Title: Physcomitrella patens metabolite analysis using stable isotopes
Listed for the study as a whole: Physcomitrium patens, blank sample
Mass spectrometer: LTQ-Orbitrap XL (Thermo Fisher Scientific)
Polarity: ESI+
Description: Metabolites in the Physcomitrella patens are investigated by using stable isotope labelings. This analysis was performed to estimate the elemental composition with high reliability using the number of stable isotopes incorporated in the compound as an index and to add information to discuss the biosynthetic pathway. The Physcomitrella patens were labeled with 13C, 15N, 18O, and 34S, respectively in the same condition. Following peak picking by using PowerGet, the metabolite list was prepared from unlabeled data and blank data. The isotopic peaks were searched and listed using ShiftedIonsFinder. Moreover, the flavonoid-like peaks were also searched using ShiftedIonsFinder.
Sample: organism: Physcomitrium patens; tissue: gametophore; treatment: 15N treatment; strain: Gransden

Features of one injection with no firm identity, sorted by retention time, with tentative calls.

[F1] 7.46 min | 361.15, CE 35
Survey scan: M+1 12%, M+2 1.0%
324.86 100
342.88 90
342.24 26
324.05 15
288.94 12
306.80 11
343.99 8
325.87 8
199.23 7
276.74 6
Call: Ion formula probably C14H26NaO9+. The call may need more than this one scan.

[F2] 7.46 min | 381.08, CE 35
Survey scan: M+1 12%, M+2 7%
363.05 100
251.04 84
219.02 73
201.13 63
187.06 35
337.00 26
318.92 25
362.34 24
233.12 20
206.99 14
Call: Ion formula probably C15H18NaO10+. The call may need more than this one scan.

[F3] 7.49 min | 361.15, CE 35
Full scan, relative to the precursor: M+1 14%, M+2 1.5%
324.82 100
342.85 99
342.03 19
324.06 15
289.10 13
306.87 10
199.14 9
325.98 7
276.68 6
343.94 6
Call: Ion formula probably C14H26NaO9+. The call may need more than this one scan.

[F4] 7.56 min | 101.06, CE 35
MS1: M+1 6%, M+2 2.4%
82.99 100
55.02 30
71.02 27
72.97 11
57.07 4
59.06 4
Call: Ion formula probably C5H9O2+. This ion alone may not settle the call.

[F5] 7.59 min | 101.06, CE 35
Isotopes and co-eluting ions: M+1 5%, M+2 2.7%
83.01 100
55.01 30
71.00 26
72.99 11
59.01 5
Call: Ion formula probably C5H9O2+. This ion alone may not settle the call.

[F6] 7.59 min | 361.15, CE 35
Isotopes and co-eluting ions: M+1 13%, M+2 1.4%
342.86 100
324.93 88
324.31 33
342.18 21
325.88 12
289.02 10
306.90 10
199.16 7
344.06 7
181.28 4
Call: Ion formula probably C14H26NaO9+. The call may need more than this one scan.

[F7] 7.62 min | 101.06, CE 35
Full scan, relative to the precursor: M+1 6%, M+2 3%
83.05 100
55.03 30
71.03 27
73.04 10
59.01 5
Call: Ion formula probably C5H9O2+. The call may need more than this one scan.
Chance of each structure for C5H8O2 [M+H]+: 5-valerolactone, O=C1CCCCO1: 0.13; 4-pentenoic acid, C=CCCC(=O)O: 0.06; Gamma-Valerolactone, CC1CCC(=O)O1: 0.03; none of these: 0.78

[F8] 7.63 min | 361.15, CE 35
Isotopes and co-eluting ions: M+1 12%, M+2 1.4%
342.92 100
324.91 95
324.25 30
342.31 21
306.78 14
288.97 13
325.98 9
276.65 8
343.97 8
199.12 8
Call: Ion formula probably C14H26NaO9+. The call may need more than this one scan.

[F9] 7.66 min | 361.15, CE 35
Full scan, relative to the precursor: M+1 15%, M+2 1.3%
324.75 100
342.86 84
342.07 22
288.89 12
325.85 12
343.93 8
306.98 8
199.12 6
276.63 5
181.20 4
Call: Ion formula probably C14H26NaO9+. The call may need more than this one scan.

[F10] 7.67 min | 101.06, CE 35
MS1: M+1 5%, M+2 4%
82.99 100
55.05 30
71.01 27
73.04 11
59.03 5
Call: Ion formula probably C5H9O2+. The call may need more than this one scan.

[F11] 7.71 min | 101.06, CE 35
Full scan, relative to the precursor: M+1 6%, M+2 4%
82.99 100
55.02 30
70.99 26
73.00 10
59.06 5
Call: Ion formula probably C5H9O2+. The call may need more than this one scan.

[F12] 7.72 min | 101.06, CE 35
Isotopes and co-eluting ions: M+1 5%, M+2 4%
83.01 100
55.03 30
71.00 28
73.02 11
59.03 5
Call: Ion formula probably C5H9O2+. This ion alone may not settle the call.

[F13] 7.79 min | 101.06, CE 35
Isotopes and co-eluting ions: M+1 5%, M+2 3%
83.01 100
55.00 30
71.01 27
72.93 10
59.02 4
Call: Ion formula probably C5H9O2+. This ion alone may not settle the call.

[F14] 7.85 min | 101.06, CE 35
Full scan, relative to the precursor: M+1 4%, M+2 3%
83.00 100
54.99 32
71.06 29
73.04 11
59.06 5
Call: Ion formula probably C5H9O2+. The call may need more than this one scan.

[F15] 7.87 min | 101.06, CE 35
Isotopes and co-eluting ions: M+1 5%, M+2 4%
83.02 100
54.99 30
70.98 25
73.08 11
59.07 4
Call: Ion formula probably C5H9O2+. This ion alone may not settle the call.

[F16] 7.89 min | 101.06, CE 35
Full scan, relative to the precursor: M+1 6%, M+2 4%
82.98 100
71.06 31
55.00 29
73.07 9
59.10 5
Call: Composition C5H9O2+; not identified further. This scan alone may not settle the call.

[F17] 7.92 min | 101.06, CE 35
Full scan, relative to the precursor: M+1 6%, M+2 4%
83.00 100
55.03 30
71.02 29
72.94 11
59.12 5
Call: Composition C5H9O2+; not identified further. This scan alone may not settle the call.

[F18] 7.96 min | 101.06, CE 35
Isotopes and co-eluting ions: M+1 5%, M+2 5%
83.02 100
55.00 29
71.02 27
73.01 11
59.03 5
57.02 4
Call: Composition C5H9O2+; not identified further. This scan alone may not settle the call.

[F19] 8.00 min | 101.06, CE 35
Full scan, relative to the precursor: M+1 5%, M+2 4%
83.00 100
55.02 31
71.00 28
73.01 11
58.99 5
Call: Composition C5H9O2+; not identified further. This scan alone may not settle the call.

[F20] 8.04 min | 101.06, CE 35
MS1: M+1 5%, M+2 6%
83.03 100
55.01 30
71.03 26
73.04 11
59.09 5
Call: Composition C5H9O2+; not identified further. This scan alone may not settle the call.

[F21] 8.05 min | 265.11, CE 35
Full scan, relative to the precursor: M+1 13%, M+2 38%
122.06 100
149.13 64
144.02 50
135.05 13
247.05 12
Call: [M]+ of C12H17N4OS; best candidate, uncertain: Thiamine, Cc1ncc(C[n+]2csc(CCO)c2C)c(N)n1. The call may need more than this one scan.
Chance of each structure for C12H17N4OS [M]+: Thiamine, Cc1ncc(C[n+]2csc(CCO)c2C)c(N)n1: 0.52; none of these: 0.48

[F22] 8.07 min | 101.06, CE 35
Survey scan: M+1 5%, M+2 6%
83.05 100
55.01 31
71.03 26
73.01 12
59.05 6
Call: Composition C5H9O2+; not identified further. This scan alone may not settle the call.

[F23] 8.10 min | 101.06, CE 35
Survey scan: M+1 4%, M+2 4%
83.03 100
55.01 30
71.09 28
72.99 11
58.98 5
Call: Composition C5H9O2+; not identified further. This scan alone may not settle the call.

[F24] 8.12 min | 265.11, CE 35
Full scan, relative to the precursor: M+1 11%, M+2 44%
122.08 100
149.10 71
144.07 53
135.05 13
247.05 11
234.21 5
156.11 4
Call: Ion formula probably C12H17N4OS+. The call may need more than this one scan.

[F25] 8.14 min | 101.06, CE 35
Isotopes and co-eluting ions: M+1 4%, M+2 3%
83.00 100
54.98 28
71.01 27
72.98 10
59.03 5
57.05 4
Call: Composition C5H9O2+; not identified further. This scan alone may not settle the call.

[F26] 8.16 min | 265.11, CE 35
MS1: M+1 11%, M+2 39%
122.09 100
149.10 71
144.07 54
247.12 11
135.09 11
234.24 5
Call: Ion formula probably C12H17N4OS+. The call may need more than this one scan.

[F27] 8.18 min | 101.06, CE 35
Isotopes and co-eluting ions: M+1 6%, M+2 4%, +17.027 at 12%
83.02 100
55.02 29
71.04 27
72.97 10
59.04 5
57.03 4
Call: Composition C5H9O2+; not identified further. This scan alone may not settle the call.

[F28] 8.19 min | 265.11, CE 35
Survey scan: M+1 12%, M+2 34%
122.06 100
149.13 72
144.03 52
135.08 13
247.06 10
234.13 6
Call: Ion formula probably C12H17N4OS+. The call may need more than this one scan.

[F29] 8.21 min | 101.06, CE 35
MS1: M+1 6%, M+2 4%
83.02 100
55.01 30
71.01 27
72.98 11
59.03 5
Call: Composition C5H9O2+; not identified further. This scan alone may not settle the call.

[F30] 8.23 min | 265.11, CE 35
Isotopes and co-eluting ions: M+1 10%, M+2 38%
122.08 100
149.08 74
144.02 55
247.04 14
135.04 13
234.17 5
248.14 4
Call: Ion formula probably C12H17N4OS+. The call may need more than this one scan.

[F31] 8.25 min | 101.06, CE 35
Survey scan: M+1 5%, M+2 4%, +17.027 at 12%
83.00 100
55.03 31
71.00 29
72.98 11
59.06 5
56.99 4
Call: Ion formula probably C5H9O2+. This scan alone may not settle the call.

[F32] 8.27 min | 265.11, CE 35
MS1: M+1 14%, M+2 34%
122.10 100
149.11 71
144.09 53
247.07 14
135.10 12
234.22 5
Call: Ion formula probably C12H17N4OS+. The call may need more than this one scan.

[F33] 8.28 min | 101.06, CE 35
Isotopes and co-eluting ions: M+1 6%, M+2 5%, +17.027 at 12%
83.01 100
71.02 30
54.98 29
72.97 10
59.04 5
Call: Ion formula probably C5H9O2+. This scan alone may not settle the call.

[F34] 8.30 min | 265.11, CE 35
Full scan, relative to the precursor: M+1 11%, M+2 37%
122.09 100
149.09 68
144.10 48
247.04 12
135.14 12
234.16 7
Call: Ion formula probably C12H17N4OS+. The call may need more than this one scan.
